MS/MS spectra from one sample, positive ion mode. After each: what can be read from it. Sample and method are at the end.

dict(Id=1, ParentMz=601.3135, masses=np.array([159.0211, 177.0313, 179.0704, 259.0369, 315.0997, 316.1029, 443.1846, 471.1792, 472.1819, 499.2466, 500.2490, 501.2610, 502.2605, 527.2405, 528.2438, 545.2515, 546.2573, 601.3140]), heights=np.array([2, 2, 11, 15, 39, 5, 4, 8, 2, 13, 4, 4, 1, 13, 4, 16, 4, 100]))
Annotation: Ion C28H51NaO10P+, likely [M+Na]+ of C28H51O10P; structure open. A better scan would help confirm this. (p = 0.77). It comes off at 8.2 min.
Peak formulas, by exact mass: 179.0704 = C10H11O3+; 471.1792 = C20H33NaO9P+; 527.2405 = C24H41NaO9P+ loss of C4H10O; 545.2515 = C24H43NaO10P+ loss of C4H8; 601.3140 = C28H51NaO10P+ precursor

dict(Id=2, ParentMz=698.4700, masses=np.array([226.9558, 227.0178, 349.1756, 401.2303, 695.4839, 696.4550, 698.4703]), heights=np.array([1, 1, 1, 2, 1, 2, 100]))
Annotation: Tentative composition C38H69NO8P+. A better scan would help confirm this. It comes off at 9.1 min.

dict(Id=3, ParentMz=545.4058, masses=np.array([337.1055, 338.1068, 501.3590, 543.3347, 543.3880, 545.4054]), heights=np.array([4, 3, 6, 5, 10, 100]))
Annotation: Tentative composition C30H57O8+. It comes off at 8.1 min.

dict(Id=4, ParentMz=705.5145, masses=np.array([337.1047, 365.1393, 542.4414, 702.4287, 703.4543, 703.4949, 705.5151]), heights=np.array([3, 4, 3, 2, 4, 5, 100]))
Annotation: Tentative composition C37H74N2O8P+. A better scan would help confirm this. It comes off at 8.7 min.

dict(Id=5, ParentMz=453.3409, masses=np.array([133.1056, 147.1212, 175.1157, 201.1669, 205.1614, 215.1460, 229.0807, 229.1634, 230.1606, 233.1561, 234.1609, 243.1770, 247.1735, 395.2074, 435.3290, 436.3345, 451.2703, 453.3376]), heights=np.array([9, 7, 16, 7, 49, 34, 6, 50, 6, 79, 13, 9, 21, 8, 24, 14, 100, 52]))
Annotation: The ion is C30H45O3+. It comes off at 7.8 min.

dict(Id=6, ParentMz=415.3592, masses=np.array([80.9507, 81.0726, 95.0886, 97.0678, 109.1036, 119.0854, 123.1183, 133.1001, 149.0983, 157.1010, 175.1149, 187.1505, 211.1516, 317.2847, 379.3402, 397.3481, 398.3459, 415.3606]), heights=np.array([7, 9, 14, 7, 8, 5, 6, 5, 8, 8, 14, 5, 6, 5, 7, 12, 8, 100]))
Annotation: Ion C28H47O2+, likely [M+H]+ of C28H46O2; structure open. It comes off at 9.1 min.

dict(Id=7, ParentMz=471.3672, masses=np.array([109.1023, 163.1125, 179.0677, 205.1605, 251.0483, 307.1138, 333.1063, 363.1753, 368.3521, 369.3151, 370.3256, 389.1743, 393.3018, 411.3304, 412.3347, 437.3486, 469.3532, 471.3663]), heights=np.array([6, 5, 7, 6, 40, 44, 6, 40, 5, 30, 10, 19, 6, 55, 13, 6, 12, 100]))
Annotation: Fragments with one fitting formula: 109.1023 C8H13+. It comes off at 8.0 min.

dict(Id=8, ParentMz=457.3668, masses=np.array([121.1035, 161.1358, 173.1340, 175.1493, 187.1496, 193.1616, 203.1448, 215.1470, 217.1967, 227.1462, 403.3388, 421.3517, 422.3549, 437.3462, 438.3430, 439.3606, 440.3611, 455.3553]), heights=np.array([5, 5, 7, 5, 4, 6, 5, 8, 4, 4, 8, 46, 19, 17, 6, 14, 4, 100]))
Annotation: Tentative composition C30H49O3+. A better scan would help confirm this. It comes off at 8.0 min.

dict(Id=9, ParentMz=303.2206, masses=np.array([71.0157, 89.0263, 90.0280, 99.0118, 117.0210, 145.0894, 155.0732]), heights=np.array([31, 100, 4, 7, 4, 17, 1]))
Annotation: Tentative composition C16H31O5+. A better scan would help confirm this. Some main peaks are unassigned, so the spectrum may be mixed. It comes off at 7.4 min.

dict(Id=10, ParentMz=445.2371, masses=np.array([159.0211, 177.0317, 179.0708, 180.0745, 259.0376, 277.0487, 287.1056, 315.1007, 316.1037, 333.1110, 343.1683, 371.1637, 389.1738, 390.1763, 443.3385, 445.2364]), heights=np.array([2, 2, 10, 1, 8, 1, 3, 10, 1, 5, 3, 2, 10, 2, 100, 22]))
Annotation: Tentative composition C20H39NaO7P+. A better scan would help confirm this. Some main peaks are unassigned, so the spectrum may be mixed. It comes off at 7.5 min.

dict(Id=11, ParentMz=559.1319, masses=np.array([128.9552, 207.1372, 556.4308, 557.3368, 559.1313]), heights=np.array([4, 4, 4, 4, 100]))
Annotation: Likely siloxane background ion. A better scan would help confirm this. (p = 0.93). It comes off at 8.5 min.

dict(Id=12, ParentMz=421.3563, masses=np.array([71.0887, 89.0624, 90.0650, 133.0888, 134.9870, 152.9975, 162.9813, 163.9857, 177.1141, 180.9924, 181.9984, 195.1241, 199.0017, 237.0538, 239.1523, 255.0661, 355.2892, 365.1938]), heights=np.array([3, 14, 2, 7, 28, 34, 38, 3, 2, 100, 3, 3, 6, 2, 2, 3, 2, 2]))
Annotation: Tentative composition C23H49O6+. Some main peaks are unassigned, so the spectrum may be mixed. It comes off at 7.5 min.

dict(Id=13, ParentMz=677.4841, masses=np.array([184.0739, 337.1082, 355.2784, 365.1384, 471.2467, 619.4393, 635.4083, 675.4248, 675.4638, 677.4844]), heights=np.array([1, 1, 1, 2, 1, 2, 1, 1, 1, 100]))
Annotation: Tentative composition C35H70N2O8P+. A better scan would help confirm this. It comes off at 7.5 min.

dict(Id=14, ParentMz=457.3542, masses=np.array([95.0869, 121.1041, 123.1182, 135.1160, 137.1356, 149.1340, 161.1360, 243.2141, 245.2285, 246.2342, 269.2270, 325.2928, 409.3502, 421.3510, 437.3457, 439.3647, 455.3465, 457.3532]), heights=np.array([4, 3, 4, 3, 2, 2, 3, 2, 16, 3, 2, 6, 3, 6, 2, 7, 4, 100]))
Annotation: Losses from the precursor: HF to 437.3457, CH4S to 409.3502. Fragments with one fitting formula: 149.1340 C11H17+, 123.1182 C9H15+, 95.0869 C7H11+. It comes off at 7.9 min.

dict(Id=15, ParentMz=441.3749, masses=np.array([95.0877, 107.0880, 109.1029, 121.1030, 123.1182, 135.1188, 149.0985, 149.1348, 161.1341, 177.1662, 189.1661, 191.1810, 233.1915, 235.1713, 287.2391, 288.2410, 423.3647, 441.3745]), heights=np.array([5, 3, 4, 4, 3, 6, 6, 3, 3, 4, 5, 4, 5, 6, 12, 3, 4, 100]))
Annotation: [M+H]+ of C30H48O2, probably 11-oxo-alpha-amyrin, CC1CCC2(C)CCC3(C)C(=CC(=O)C4C5(C)CCC(O)C(C)(C)C5CCC43C)C2C1C. Likely class: Prenol lipids. (p = 0.72). It comes off at 8.9 min.
Chance of each structure for C30H48O2 [M+H]+: 0.72 11-oxo-alpha-amyrin, CC1CCC2(C)CCC3(C)C(=CC(=O)C4C5(C)CCC(O)C(C)(C)C5CCC43C)C2C1C; 0.16 11-oxo-beta-amyrin, CC1(C)CCC2(C)CCC3(C)C(=CC(=O)C4C5(C)CCC(O)C(C)(C)C5CCC43C)C2C1; 0.12 other
Peak formulas, by exact mass: 109.1029 = C8H13+; 121.1030 = C9H13+; 123.1182 = C9H15+; 135.1188 = C10H15+; 161.1341 = C12H17+; 189.1661 = C14H21+; 191.1810 = C14H23+; 233.1915 = C16H25O+; 235.1713 = C15H23O2+; 287.2391 = C20H31O+; 423.3647 = C30H47O+ loss of H2O; 441.3745 = C30H49O2+ precursor

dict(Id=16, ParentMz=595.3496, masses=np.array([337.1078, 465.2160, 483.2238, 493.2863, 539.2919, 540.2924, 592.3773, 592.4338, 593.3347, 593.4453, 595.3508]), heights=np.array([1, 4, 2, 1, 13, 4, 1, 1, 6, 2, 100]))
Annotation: Candidate ion formulas, none certain: C32H51O10+ (score 0.27, explains 73%). Losses from the precursor: C4H8 to 539.2919. It comes off at 8.8 min.

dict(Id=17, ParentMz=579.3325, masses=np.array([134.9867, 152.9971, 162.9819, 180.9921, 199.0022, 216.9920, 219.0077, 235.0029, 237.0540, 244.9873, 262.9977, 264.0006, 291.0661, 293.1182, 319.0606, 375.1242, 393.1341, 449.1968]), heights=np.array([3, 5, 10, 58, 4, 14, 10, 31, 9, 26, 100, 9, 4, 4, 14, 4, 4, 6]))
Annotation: Tentative composition C28H52O10P+. A better scan would help confirm this. It comes off at 8.2 min.

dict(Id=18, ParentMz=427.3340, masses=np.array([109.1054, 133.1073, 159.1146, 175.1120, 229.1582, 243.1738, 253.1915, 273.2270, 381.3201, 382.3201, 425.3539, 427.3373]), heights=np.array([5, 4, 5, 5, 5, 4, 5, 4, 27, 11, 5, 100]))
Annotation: Candidate ion formulas, none certain: C27H43N2O2+ (score 0.34, explains 70%). It comes off at 8.0 min.

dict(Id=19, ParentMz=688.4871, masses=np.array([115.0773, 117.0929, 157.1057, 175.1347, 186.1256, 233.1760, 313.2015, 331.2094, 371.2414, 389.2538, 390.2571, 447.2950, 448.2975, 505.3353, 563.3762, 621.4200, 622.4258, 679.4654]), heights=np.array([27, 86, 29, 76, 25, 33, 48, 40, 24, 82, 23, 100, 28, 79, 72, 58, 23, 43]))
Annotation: Fragments with one fitting formula: 117.0929 C6H13O2+, 115.0773 C6H11O2+. It comes off at 9.0 min.

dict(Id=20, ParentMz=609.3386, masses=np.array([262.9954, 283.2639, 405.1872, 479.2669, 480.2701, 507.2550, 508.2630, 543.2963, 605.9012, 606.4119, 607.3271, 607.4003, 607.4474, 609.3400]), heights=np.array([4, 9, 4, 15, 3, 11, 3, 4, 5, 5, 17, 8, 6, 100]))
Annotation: Likely siloxane background ion. A better scan would help confirm this. (p = 0.87). It comes off at 8.7 min.

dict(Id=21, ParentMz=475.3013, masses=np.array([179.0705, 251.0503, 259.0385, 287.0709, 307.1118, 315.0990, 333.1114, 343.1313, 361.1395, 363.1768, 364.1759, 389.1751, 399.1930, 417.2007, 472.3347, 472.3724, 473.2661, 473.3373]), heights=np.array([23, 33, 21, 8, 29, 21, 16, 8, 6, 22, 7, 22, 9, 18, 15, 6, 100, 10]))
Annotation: The ion is C28H44O4P+. A better scan would help confirm this. Some main peaks are unassigned, so the spectrum may be mixed. It comes off at 8.1 min.

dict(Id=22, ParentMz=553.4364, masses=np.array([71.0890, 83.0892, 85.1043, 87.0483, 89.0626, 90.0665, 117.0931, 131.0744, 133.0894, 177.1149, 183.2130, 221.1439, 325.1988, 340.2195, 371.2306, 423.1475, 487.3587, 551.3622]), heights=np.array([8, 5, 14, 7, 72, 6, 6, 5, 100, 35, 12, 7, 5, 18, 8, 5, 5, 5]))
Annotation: Tentative composition C29H61O9+. A better scan would help confirm this. Some main peaks are unassigned, so the spectrum may be mixed. It comes off at 7.4 min.

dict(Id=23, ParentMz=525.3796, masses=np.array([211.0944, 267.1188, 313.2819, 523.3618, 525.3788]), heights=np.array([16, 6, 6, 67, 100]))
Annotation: The ion is C28H54NaO7+. A better scan would help confirm this. It comes off at 8.5 min.

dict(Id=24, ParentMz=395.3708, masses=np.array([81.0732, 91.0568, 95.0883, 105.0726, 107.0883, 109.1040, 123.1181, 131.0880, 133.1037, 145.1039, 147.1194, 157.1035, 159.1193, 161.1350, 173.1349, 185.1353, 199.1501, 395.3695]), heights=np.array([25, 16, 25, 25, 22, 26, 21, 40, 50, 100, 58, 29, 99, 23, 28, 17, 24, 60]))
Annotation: Tentative composition C29H47+. A better scan would help confirm this. Some main peaks are unassigned, so the spectrum may be mixed. It comes off at 7.9 min.

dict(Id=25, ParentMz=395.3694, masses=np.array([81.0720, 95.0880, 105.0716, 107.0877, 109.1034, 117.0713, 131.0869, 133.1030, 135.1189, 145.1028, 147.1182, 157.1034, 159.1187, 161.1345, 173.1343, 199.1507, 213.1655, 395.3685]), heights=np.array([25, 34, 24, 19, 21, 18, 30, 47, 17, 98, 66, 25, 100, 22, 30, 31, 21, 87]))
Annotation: Tentative composition C29H47+. Likely class: Steroids and steroid derivatives. (p = 0.88). It comes off at 9.2 min.
Chance of each structure: 0.19 Ikshusterol, CCC(CCC(C)C1CCC2C3C(O)C=C4CC(O)CCC4(C)C3CCC12C)C(C)C as [M+H-2H2O]+; 0.04 Stigmast-4-ene-3,6-diol, CCC(CCC(C)C1CCC2C3CC(O)C4=CC(O)CCC4(C)C3CCC12C)C(C)C as [M+H-2H2O]+; 0.04 CCC(CCC(C)C1CCC2C3C=CC4=CC=CCC4(C)C3CCC12C)C(C)C as [M+H]+; 0.73 other
Peak formulas, by exact mass: 105.0716 = C8H9+; 117.0713 = C9H9+; 131.0869 = C10H11+; 133.1030 = C10H13+; 135.1189 = C10H15+; 145.1028 = C11H13+; 147.1182 = C11H15+; 159.1187 = C12H15+; 161.1345 = C12H17+; 173.1343 = C13H17+; 199.1507 = C15H19+; 213.1655 = C16H21+; 395.3685 = C29H47+ precursor

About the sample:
Sample origin: Homo sapiens
MS platform: maXis
Clinical group: pregnant
Treatment: after probiotic supplement
Material: rectal swab
Method: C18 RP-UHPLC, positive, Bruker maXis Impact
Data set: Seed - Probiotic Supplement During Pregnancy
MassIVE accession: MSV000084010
